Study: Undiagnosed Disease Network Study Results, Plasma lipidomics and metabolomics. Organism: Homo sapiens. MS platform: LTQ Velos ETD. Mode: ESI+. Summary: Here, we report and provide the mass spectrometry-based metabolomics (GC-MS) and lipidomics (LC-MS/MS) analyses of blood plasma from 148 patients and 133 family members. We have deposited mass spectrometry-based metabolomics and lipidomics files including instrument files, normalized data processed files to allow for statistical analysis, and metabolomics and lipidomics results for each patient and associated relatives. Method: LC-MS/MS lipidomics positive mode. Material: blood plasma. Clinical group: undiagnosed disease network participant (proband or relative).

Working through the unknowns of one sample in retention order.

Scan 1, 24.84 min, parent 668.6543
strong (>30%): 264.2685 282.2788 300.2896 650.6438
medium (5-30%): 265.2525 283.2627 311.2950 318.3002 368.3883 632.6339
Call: Likely the lipid Cer 42:0;O3 (C42H85NO4, [M+H]+).
Peaks:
  264.2685 C18H34N+
  265.2525 C18H33O+
  282.2788 C18H36NO+
  283.2627 C18H35O2+
  300.2896 C18H38NO2+
  311.2950 C20H39O2+
  318.3002 C18H40NO3+
  368.3883 C24H50NO+
  632.6339 C42H82NO2+ (2 H2O lost)
  650.6438 C42H84NO3+ (H2O lost)

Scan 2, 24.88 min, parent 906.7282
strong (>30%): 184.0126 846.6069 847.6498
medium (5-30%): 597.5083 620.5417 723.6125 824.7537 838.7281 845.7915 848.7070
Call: Ion formula probably C54H101NO7P+. A better scan would help confirm this.

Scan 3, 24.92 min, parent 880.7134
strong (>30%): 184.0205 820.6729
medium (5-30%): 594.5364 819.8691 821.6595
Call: Ion formula C52H99NO7P+; adduct and structure open. A better scan would help confirm this. Some main peaks are unassigned, so the spectrum may be mixed.

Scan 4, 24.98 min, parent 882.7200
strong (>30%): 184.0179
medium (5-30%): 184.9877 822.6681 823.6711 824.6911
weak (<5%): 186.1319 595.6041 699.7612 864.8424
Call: Ion formula probably C52H99NO7P+. The selected precursor is its M+2 isotope peak.

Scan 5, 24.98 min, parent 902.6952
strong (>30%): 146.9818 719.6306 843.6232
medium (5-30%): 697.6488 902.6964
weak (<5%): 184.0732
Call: Likely the lipid PC O-44:4 (C52H98NO7P, [M+Na]+). Another ion of the same compound would help confirm this.
Peaks:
  146.9818 C2H5NaO4P+
  697.6488 C47H85O3+
  843.6232 C49H89NaO7P+ (C3H9N lost)
  902.6964 precursor

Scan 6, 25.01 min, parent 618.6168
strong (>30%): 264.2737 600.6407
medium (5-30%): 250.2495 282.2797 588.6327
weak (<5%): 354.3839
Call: Ion formula probably C41H80NO2+. A better scan would help confirm this. Some main peaks are unassigned, so the spectrum may be mixed.

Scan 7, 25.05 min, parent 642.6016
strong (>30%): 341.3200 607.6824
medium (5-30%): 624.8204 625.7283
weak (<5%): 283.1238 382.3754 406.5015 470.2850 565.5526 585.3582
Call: Ion formula probably C39H80NO5+.

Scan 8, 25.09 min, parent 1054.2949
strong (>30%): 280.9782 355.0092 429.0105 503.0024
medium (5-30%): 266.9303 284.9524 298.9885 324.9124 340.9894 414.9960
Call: Likely siloxane background ion. A better scan would help confirm this.

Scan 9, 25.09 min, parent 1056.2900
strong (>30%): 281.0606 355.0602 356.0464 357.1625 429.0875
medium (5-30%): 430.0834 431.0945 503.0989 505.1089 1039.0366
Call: Likely siloxane background ion. A better scan would help confirm this.

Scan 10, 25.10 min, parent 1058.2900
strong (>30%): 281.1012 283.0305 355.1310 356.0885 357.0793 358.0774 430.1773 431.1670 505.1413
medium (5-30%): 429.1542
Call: Likely siloxane background ion. A better scan would help confirm this.

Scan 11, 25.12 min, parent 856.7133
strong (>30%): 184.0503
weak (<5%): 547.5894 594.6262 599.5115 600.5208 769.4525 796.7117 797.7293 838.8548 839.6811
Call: Ion formula probably C50H99NO7P+. A better scan would help confirm this.

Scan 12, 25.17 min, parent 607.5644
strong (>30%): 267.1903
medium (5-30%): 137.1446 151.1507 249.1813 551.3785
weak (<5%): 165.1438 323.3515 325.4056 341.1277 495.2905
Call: Ion formula C39H75O4+; adduct and structure open. A better scan would help confirm this.

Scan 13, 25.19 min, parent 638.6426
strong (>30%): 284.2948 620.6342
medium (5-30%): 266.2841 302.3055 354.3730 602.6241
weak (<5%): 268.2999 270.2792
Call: Likely the lipid Cer 41:0;O2 (C41H83NO3, [M+H]+).
Peaks:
  266.2841 C18H36N+
  284.2948 C18H38NO+
  302.3055 C18H40NO2+
  354.3730 C23H48NO+
  602.6241 C41H80NO+ (2 H2O lost)
  620.6342 C41H82NO2+ (H2O lost)

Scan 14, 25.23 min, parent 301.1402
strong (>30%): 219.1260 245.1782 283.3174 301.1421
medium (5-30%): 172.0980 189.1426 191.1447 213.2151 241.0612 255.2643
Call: Ion formula probably C16H22NaO4+. A better scan would help confirm this. Some main peaks are unassigned, so the spectrum may be mixed.

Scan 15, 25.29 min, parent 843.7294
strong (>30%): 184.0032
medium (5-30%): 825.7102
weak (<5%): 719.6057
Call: Ion formula probably C49H100N2O6P+. A better scan would help confirm this.
